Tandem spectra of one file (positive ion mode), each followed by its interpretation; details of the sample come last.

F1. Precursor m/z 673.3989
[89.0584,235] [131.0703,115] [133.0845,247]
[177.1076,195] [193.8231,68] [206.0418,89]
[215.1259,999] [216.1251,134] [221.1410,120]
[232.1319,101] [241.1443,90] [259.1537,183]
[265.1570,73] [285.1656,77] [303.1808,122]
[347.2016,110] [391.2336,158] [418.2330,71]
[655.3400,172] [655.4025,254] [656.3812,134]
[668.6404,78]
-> Tentative composition C31H61O15+. This scan alone may not settle the call. Confidence 0.80. RT 4.0 min.

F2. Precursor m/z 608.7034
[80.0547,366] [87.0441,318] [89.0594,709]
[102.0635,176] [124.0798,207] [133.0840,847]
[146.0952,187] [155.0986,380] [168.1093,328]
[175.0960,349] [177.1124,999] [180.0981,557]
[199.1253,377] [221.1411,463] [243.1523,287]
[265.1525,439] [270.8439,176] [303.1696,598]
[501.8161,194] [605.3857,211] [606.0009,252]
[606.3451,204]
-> Fragments with one fitting formula: 146.0952 C10H12N+, 89.0594 C4H9O2+, 87.0441 C4H7O2+. Commonly read as 89.0594 (polyethylene glycol unit), though other structures fit. RT 4.0 min.

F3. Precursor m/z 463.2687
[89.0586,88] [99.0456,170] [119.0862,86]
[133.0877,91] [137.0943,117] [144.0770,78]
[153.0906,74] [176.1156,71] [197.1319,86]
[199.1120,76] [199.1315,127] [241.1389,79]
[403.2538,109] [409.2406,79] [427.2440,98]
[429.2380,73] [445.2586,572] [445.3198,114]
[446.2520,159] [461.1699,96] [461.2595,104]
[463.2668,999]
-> Losses from the precursor: 2 H2O to 427.2440. Main product ions: 445.2586 C26H37O6+, 199.1315 C11H19O3+. Tentative composition C26H39O7+. RT 4.0 min.

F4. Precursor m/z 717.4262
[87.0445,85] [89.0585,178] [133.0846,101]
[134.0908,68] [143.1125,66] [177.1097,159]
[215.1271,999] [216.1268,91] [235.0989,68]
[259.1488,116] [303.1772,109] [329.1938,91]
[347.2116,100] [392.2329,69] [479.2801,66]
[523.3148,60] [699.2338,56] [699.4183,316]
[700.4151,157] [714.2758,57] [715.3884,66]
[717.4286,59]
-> C33H65O16+; most likely C33H64O16 as [M+H]+. No structure assigned. This scan alone may not settle the call. Confidence 0.86. RT 4.0 min.
Candidates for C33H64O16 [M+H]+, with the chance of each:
O=C(O)CCCCCCCC(=O)OCCOCCOCCOCCOCCOCCOCCOCCOCCOCCOCCOCCO (in silico), p=0.07
O=C(CCCCCCCC(=O)OCCOCCOCCOCCOCCOCCO)OCCOCCOCCOCCOCCOCCO (in silico), p=0.03
not listed, p=0.90

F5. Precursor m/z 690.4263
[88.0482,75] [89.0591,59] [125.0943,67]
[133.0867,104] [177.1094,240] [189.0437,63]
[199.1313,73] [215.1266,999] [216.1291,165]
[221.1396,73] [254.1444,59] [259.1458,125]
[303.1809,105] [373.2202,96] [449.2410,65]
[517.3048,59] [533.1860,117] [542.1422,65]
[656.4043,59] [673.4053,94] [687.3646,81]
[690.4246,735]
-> C31H64NO15+; most likely C31H60O15 as [M+NH4]+. No structure assigned. This scan alone may not settle the call. Confidence 0.88. RT 4.0 min.
Candidates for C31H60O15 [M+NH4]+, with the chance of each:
O=C(O)CCCCCCCC(=O)OCCOCCOCCOCCOCCOCCOCCOCCOCCOCCOCCO (in silico), p=0.16
not listed, p=0.84

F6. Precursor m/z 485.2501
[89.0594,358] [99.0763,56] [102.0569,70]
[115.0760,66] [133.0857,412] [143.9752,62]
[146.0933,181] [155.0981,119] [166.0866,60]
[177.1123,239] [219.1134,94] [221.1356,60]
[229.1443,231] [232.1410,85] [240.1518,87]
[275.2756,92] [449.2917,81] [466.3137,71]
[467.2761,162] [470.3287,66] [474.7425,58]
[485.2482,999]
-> Tentative composition C26H38NaO7+. Another ion of the same compound would help confirm this. RT 4.0 min.

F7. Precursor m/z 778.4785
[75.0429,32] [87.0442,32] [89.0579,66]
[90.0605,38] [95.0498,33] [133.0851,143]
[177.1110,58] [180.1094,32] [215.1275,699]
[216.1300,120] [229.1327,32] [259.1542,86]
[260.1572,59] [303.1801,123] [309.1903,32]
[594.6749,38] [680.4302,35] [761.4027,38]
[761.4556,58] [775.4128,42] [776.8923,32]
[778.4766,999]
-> Assigned ions: 303.1801 C15H27O6+, 259.1542 C13H23O5+, 215.1275 C11H19O4+, 133.0851 C6H13O3+. Tentative composition C35H72NO17+. Confidence 0.58. RT 4.0 min.
Candidates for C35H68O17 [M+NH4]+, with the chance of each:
C#CCOCCOCCOCCOCCOCCOCCOCCOCCOCCOCCOCCOCCOCCOCCOCCOCCO, p=0.21
not listed, p=0.79

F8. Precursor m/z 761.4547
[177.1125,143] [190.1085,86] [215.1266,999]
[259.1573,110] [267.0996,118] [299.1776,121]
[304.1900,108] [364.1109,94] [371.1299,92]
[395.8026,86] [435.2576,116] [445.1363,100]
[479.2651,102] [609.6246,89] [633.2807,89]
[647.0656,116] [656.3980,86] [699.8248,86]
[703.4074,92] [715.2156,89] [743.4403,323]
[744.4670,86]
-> Losses from the precursor: H2O to 743.4403. C35H69O17+; most likely C35H68O17 as [M+H]+. No structure assigned. This scan alone may not settle the call. Confidence 0.86. RT 4.0 min.
Candidates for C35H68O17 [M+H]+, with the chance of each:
O=C(O)CCCCCCCC(=O)OCCOCCOCCOCCOCCOCCOCCOCCOCCOCCOCCOCCOCCO (in silico), p=0.15
not listed, p=0.85

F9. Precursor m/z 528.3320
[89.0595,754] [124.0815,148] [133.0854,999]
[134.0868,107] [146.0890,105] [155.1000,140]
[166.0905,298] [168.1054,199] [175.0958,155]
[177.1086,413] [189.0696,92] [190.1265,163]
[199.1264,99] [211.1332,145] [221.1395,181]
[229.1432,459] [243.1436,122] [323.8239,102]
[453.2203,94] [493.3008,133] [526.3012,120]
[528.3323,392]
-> Fragments with one fitting formula: 133.0854 C6H13O3+, 89.0595 C4H9O2+. Commonly read as 133.0854 (polyethylene glycol unit), 89.0595 (polyethylene glycol unit), though other structures fit. RT 4.0 min.

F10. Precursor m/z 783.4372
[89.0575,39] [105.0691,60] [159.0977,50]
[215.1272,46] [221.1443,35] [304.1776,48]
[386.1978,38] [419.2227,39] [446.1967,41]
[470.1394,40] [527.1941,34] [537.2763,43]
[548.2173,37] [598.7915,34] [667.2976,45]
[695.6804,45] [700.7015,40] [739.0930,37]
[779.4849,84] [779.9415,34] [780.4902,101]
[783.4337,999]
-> Tentative composition C35H68NaO17+. Another ion of the same compound would help confirm this. RT 4.1 min.

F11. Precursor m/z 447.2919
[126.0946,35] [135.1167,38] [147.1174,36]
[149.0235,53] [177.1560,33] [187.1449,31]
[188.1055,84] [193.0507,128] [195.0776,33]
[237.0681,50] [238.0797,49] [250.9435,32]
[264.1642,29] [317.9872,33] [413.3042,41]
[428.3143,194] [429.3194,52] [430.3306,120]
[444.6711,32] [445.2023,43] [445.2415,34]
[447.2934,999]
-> Tentative composition C21H44NaO8+. Another ion of the same compound would help confirm this. RT 4.1 min.

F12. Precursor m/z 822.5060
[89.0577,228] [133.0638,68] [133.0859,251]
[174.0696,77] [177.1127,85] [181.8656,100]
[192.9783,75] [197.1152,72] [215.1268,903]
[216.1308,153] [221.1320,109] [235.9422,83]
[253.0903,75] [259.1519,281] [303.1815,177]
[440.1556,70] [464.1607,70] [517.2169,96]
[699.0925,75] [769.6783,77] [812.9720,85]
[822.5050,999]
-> C37H76NO18+; most likely C37H72O18 as [M+NH4]+. No structure assigned. This scan alone may not settle the call. Confidence 0.86. RT 4.1 min.
Candidates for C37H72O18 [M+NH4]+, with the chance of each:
O=C(O)CCCCCCCC(=O)OCCOCCOCCOCCOCCOCCOCCOCCOCCOCCOCCOCCOCCOCCO (in silico), p=0.16
not listed, p=0.84

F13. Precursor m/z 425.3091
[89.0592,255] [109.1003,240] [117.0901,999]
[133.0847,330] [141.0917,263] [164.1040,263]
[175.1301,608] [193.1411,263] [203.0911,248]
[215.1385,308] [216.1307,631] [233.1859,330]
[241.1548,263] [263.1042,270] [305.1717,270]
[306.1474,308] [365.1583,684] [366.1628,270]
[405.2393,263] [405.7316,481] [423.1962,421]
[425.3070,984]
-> Tentative composition C21H45O8+. This scan alone may not settle the call. RT 4.1 min.

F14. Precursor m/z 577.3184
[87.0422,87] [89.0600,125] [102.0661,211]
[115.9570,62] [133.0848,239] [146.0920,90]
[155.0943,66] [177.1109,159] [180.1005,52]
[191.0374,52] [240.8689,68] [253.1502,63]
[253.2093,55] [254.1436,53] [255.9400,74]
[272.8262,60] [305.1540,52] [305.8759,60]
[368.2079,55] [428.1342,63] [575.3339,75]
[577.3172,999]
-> Losses from the precursor: C12H20O10 to 253.2093. Tentative composition C28H49O12+. This scan alone may not settle the call. RT 4.1 min.

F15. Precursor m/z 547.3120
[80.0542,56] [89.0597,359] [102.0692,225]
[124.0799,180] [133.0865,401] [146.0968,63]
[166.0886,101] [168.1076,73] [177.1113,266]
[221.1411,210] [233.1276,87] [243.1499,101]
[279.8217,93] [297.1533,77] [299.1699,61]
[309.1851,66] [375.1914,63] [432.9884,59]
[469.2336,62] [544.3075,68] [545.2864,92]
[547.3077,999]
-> Tentative composition C27H47O11+. This scan alone may not settle the call. RT 4.1 min.

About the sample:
Sample origin: Homo sapiens
Acquired on: maXis
Study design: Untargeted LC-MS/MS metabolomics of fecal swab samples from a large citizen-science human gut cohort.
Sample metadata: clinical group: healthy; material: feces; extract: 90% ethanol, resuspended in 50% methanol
Study: AmericanGut3K dataset
Tags: Fecal
Accession: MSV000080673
